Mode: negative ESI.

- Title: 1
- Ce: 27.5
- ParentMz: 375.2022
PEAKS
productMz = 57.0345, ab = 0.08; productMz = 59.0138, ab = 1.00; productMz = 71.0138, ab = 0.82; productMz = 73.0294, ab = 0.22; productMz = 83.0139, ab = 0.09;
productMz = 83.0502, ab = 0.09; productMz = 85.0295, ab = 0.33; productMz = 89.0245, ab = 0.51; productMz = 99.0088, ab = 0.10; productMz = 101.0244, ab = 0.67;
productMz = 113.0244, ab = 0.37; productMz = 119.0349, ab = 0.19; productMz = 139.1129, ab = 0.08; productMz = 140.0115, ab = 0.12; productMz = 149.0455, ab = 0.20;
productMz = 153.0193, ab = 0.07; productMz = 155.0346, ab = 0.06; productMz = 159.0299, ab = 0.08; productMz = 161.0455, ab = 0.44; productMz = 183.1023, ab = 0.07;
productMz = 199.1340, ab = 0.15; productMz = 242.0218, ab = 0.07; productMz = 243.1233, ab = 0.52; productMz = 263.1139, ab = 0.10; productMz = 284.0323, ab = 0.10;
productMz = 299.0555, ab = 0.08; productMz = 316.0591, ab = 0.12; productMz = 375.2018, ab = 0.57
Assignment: Candidate ion formulas, none certain: C18H31O8-, score 0.80. If C18H31O8-: main product ions: 263.1139 C11H19O7-, 199.1340 C11H19O3-, 183.1023 C10H15O3-, 161.0455 C6H9O5-, 159.0299 C6H7O5-, 155.0346 C7H7O4-, 153.0193 C7H5O4-, 149.0455 C5H9O5-, 139.1129 C9H15O-, 119.0349 C4H7O4-, 113.0244 C5H5O3-, 101.0244 C4H5O3-, 99.0088 C4H3O3-, 89.0245 C3H5O3-, 85.0295 C4H5O2-, 83.0502 C5H7O-, 83.0139 C4H3O2-, 73.0294 C3H5O2-, 71.0138 C3H3O2-, 59.0138 C2H3O2-, 57.0345 C3H5O-.

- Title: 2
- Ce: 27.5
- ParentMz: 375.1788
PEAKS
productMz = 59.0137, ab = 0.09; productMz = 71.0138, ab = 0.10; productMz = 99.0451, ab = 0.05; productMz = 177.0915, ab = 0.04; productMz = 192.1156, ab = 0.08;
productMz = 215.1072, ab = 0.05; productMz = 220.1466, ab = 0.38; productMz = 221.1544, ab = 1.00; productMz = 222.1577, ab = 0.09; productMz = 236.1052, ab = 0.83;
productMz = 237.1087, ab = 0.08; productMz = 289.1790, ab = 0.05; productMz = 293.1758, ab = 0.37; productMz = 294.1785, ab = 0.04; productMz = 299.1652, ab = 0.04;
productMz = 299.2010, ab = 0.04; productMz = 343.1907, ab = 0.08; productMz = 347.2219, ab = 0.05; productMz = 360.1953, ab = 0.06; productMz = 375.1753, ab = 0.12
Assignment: Fragments with one fitting formula: 71.0138 C3H3O2-, 59.0137 C2H3O2-.

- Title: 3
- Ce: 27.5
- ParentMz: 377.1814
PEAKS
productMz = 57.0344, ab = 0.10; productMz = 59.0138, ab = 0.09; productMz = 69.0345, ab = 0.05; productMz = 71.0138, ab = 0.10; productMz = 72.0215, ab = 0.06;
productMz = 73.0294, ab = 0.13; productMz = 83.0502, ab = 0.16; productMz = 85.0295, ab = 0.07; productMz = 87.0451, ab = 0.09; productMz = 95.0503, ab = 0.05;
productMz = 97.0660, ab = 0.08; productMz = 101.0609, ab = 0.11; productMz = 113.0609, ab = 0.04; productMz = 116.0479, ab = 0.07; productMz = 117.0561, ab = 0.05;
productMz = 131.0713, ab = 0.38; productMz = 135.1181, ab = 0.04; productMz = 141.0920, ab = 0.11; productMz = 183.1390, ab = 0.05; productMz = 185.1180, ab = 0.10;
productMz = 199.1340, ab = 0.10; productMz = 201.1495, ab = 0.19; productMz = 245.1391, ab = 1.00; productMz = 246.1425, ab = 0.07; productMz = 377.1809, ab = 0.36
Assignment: Best ion formula, uncertain: C17H29O9-.
Peak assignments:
  377.1809 precursor
  201.1495 C11H21O3-
  199.1340 C11H19O3-
  185.1180 C10H17O3-
  183.1390 C11H19O2-
  141.0920 C8H13O2-
  135.1181 C10H15-
  131.0713 C6H11O3-
  117.0561 C5H9O3-
  113.0609 C6H9O2-
  101.0609 C5H9O2-
  97.0660 C6H9O-
  95.0503 C6H7O-
  87.0451 C4H7O2-
  85.0295 C4H5O2-
  83.0502 C5H7O-
  73.0294 C3H5O2-
  71.0138 C3H3O2-
  69.0345 C4H5O-
  59.0138 C2H3O2-
  57.0344 C3H5O-

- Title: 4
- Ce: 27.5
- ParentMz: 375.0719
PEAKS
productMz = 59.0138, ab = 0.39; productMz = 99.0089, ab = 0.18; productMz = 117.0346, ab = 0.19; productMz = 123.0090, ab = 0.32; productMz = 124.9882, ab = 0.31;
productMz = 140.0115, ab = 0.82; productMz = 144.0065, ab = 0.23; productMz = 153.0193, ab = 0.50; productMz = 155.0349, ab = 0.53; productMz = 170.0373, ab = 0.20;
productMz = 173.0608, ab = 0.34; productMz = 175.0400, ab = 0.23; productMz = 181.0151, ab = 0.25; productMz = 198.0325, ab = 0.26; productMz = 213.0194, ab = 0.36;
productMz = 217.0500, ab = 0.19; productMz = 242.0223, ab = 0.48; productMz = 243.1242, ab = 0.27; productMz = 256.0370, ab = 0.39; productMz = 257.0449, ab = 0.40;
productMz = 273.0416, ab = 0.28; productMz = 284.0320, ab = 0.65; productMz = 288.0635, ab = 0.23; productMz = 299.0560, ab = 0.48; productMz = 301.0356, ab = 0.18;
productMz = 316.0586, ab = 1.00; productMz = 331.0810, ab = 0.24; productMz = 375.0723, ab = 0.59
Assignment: The ion is C18H15O9-.
Peak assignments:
  375.0723 precursor
  301.0356 C15H9O7- loss of C3H6O2
  299.0560 C16H11O6- loss of C2H4O3
  273.0416 C14H9O6-
  181.0151 C8H5O5-
  175.0400 C10H7O3-
  173.0608 C11H9O2-
  170.0373 C11H6O2-•
  155.0349 C7H7O4-
  153.0193 C7H5O4-
  144.0065 C5H4O5-•
  140.0115 C6H4O4-•
  117.0346 C8H5O-
  99.0089 C4H3O3-
  59.0138 C2H3O2-

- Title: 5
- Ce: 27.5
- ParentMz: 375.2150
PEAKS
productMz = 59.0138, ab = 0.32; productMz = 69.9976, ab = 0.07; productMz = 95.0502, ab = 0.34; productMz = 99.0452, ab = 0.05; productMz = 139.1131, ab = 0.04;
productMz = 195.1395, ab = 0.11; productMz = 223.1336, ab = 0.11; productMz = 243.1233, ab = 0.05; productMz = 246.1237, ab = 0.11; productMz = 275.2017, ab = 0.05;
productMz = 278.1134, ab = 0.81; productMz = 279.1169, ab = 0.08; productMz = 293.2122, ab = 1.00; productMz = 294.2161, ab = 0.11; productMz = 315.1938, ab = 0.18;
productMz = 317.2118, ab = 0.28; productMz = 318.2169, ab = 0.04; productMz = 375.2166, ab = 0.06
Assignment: Precursor loses C2H4O2 to 315.1938. Fragments with one fitting formula: 99.0452 C5H7O2-, 95.0502 C6H7O-, 59.0138 C2H3O2-.

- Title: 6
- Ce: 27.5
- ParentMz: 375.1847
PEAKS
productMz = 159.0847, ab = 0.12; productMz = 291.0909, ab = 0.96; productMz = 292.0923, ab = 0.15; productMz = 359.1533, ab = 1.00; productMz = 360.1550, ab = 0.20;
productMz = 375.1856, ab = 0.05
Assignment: Candidate ion formulas, none certain: C21H28ClN2O2-, score 0.60; C20H28N2O3P-, score 0.37. Top candidate: [M-H]- of C21H29ClN2O2. If C21H28ClN2O2-: fragments: 359.1533 C20H24ClN2O2-, 291.0909 C15H16ClN2O2-.

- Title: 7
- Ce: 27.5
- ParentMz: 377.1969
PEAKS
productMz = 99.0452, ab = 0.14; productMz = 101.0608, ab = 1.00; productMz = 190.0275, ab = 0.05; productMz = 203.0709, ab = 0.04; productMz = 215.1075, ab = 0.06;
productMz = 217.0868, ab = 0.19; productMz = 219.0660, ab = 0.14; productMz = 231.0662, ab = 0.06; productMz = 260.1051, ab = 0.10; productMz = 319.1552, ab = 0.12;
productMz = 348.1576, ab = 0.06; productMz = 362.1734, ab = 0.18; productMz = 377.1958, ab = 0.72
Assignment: Fragments with one fitting formula: 101.0608 C5H9O2-, 99.0452 C5H7O2-.

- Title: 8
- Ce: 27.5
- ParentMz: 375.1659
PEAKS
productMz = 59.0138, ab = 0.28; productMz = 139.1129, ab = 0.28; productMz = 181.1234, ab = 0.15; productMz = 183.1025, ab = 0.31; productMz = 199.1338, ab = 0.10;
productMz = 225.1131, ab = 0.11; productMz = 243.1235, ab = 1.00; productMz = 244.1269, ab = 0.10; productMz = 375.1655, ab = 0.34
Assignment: Ion C17H27O9-, likely [M-H]- of C17H28O9; structure open.
Structure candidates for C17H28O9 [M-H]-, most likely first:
  CC(CC=CCC(C)C(O)CC(=O)O)C(=O)OC1OCC(O)C(O)C1O (in silico), p=0.15
  other, p=0.85
Peak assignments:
  375.1655 precursor
  225.1131 C12H17O4-
  199.1338 C11H19O3-
  183.1025 C10H15O3-
  181.1234 C11H17O2-
  139.1129 C9H15O-
  59.0138 C2H3O2-

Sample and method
Species named by the depositors: Helianthus annuus
Mass spectrometer: Q Exactive
Title: Reference metabolome of Helianthus annuus, several tissues, redundant spectra removed
